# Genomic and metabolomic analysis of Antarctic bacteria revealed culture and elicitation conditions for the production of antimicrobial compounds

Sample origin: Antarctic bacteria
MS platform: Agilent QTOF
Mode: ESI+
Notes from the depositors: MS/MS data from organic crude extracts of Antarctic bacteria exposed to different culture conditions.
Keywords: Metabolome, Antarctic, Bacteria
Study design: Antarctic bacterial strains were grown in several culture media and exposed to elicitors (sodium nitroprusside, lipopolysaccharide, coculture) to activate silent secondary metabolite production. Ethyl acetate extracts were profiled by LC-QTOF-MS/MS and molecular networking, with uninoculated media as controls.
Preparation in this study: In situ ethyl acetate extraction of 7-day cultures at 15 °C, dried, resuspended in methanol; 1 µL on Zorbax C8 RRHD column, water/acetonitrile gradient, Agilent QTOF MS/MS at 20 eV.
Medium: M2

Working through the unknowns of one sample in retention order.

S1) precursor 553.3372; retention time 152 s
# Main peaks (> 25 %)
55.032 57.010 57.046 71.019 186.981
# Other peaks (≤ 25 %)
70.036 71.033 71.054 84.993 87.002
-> Best ion formula, uncertain: C28H50NaO9+. This ion alone may not settle the call. Some main peaks are unassigned, so the spectrum may be mixed.

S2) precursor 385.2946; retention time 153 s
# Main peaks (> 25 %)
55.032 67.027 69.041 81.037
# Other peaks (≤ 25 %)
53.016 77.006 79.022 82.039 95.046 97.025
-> Best ion formula, uncertain: C20H42NaO5+. This ion alone may not settle the call. Some main peaks are unassigned, so the spectrum may be mixed.

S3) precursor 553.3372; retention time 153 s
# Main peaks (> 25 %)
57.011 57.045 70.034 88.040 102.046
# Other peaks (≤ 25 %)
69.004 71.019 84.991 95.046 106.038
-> Best ion formula, uncertain: C28H50NaO9+. This ion alone may not settle the call. Some main peaks are unassigned, so the spectrum may be mixed.

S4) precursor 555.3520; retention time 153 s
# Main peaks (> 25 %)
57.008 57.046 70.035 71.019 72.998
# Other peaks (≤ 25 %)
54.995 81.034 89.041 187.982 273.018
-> Best ion formula, uncertain: C28H52NaO9+. This ion alone may not settle the call. Some main peaks are unassigned, so the spectrum may be mixed.

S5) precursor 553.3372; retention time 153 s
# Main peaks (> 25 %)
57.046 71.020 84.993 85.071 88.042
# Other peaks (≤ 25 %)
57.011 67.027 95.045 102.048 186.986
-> Best ion formula, uncertain: C28H50NaO9+. This ion alone may not settle the call. Some main peaks are unassigned, so the spectrum may be mixed.

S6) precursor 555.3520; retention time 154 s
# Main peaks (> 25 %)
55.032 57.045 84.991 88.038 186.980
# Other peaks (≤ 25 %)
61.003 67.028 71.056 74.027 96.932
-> Best ion formula, uncertain: C28H52NaO9+. This ion alone may not settle the call. Some main peaks are unassigned, so the spectrum may be mixed.

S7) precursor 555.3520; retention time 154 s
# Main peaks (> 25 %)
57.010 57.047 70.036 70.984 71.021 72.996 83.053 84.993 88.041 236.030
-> Best ion formula, uncertain: C28H52NaO9+. This ion alone may not settle the call. Some main peaks are unassigned, so the spectrum may be mixed.

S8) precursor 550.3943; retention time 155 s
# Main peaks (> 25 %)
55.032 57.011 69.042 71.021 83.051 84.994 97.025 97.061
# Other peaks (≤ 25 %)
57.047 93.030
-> Ion formula C28H56NO9+; adduct and structure open. This scan alone may not settle the call. Some main peaks are unassigned, so the spectrum may be mixed.

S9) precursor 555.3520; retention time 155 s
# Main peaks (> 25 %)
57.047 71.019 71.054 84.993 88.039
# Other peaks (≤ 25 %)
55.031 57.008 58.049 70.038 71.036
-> Best ion formula, uncertain: C28H52NaO9+. This ion alone may not settle the call. Some main peaks are unassigned, so the spectrum may be mixed.

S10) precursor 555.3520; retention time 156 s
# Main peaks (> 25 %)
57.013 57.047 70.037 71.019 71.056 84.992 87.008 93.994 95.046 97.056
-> Best ion formula, uncertain: C28H52NaO9+. This ion alone may not settle the call. Some main peaks are unassigned, so the spectrum may be mixed.

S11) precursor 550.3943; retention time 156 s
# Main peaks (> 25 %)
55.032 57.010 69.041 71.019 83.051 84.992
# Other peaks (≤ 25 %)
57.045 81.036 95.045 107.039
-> Ion formula C28H56NO9+; adduct and structure open. This scan alone may not settle the call. Some main peaks are unassigned, so the spectrum may be mixed.

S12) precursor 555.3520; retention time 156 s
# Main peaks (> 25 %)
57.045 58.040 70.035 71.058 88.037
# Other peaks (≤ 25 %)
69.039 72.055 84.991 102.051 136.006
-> Ion formula C28H52NaO9+; adduct and structure open. This ion alone may not settle the call. Some main peaks are unassigned, so the spectrum may be mixed.

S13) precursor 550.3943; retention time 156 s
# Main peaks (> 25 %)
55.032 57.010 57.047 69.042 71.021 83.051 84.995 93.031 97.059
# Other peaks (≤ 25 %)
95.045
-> Ion formula C28H56NO9+; adduct and structure open. This scan alone may not settle the call. Some main peaks are unassigned, so the spectrum may be mixed.

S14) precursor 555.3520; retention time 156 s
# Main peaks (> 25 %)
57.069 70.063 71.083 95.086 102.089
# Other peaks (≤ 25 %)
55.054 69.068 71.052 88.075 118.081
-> C28H52NaO9+; most likely C28H52O9 as [M+Na]+. No structure assigned. This ion alone may not settle the call.
Annotated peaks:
- 55.054 C4H7+
- 57.069 C4H9+
- 95.086 C7H11+

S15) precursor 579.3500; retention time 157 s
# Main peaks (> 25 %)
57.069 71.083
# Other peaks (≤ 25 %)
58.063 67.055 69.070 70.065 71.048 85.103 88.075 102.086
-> Fragments with one fitting formula: 88.075 C4H10NO+, 70.065 C4H8N+, 69.070 C5H9+, 67.055 C5H7+, 57.069 C4H9+. Possible markers: 70.065 (proline immonium). No confident formula. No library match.

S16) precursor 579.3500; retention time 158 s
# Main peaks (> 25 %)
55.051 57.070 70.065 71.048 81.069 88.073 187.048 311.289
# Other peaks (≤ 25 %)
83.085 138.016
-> Fragments with one fitting formula: 83.085 C6H11+, 70.065 C4H8N+, 57.070 C4H9+. Possible markers: 70.065 (proline immonium). No confident formula. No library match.

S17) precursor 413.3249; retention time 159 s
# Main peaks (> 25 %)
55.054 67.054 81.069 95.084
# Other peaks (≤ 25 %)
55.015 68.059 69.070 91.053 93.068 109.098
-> C24H45O5+; most likely C24H44O5 as [M+H]+. No structure assigned.
Annotated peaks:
- 55.054 C4H7+
- 67.054 C5H7+
- 69.070 C5H9+
- 81.069 C6H9+
- 91.053 C7H7+
- 93.068 C7H9+
- 95.084 C7H11+

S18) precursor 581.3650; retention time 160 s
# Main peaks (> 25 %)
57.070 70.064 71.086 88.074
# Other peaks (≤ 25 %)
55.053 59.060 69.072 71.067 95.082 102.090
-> Fragments with one fitting formula: 88.074 C4H10NO+, 71.086 C5H11+, 70.064 C4H8N+, 59.060 C2H7N2+, 57.070 C4H9+, 55.053 C4H7+. Possible markers: 70.064 (proline immonium). No confident formula. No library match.

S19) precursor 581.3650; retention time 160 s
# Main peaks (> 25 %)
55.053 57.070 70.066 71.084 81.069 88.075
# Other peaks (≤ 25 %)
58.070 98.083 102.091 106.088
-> Fragments with one fitting formula: 88.075 C4H10NO+, 70.066 C4H8N+, 57.070 C4H9+, 55.053 C4H7+. Possible markers: 70.066 (proline immonium). No confident formula. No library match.

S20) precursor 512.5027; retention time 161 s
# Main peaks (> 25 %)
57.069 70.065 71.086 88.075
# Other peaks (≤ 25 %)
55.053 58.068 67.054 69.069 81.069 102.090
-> Ranked ion formulas (unconfirmed): C32H66NO3+ 0.81. Under C32H66NO3+: peaks explained: 102.090 C5H12NO+, 88.075 C4H10NO+, 81.069 C6H9+, 71.086 C5H11+, 70.065 C4H8N+, 69.069 C5H9+, 67.054 C5H7+, 57.069 C4H9+, 55.053 C4H7+. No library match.

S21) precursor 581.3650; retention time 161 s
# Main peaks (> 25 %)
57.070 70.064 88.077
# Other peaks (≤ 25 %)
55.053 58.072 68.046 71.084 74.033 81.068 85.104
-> Fragments with one fitting formula: 88.077 C4H10NO+, 71.084 C5H11+, 70.064 C4H8N+, 57.070 C4H9+, 55.053 C4H7+. Possible markers: 70.064 (proline immonium). No confident formula. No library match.

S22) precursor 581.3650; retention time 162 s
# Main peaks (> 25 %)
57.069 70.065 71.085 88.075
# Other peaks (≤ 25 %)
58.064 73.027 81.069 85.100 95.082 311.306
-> Fragments with one fitting formula: 88.075 C4H10NO+, 85.100 C6H13+, 73.027 C3H5O2+, 71.085 C5H11+, 70.065 C4H8N+, 58.064 C3H8N+, 57.069 C4H9+. Possible markers: 70.065 (proline immonium). No confident formula. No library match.

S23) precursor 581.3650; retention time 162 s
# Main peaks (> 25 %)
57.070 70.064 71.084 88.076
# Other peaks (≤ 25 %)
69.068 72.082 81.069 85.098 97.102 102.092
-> Fragments with one fitting formula: 97.102 C7H13+, 88.076 C4H10NO+, 72.082 C4H10N+, 71.084 C5H11+, 70.064 C4H8N+, 57.070 C4H9+. Possible markers: 70.064 (proline immonium). No confident formula. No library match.

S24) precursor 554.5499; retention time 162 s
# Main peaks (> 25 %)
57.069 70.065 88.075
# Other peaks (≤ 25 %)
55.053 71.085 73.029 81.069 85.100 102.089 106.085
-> Best ion formula, uncertain: C35H72NO3+.
Annotated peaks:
- 55.053 C4H7+
- 57.069 C4H9+
- 71.085 C5H11+
- 73.029 C3H5O2+
- 81.069 C6H9+
- 85.100 C6H13+

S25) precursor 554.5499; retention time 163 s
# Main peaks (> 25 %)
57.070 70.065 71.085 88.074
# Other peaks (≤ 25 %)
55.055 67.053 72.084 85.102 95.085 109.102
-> Best ion formula, uncertain: C35H72NO3+.
Annotated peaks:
- 55.055 C4H7+
- 57.070 C4H9+
- 67.053 C5H7+
- 71.085 C5H11+
- 85.102 C6H13+
- 95.085 C7H11+
- 109.102 C8H13+

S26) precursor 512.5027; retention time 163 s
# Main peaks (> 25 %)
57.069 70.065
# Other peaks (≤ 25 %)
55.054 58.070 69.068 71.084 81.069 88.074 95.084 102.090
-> Ranked ion formulas (unconfirmed): C32H66NO3+ 0.80. Under C32H66NO3+: fragment formulas: 102.090 C5H12NO+, 95.084 C7H11+, 88.074 C4H10NO+, 81.069 C6H9+, 71.084 C5H11+, 70.065 C4H8N+, 69.068 C5H9+, 57.069 C4H9+, 55.054 C4H7+. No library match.

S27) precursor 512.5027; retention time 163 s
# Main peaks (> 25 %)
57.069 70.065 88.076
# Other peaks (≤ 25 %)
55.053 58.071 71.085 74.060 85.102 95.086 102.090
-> Ranked ion formulas (unconfirmed): C32H66NO3+ 0.81. Under C32H66NO3+: peaks explained: 102.090 C5H12NO+, 95.086 C7H11+, 88.076 C4H10NO+, 85.102 C6H13+, 74.060 C3H8NO+, 71.085 C5H11+, 70.065 C4H8N+, 57.069 C4H9+, 55.053 C4H7+. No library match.

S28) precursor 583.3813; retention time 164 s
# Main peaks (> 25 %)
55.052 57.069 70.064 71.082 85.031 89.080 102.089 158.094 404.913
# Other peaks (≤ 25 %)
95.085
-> Fragments with one fitting formula: 95.085 C7H11+, 70.064 C4H8N+, 57.069 C4H9+. Possible markers: 70.064 (proline immonium). No confident formula. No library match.

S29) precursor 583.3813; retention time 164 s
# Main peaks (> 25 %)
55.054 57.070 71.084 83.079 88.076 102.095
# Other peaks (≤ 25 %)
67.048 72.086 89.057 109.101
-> Fragments with one fitting formula: 88.076 C4H10NO+, 71.084 C5H11+, 57.070 C4H9+, 55.054 C4H7+. No confident formula. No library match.

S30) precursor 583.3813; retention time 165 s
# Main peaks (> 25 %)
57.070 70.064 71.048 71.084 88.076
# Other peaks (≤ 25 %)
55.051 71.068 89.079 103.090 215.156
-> Fragments with one fitting formula: 88.076 C4H10NO+, 71.084 C5H11+, 70.064 C4H8N+, 57.070 C4H9+. Possible markers: 70.064 (proline immonium). No confident formula. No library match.
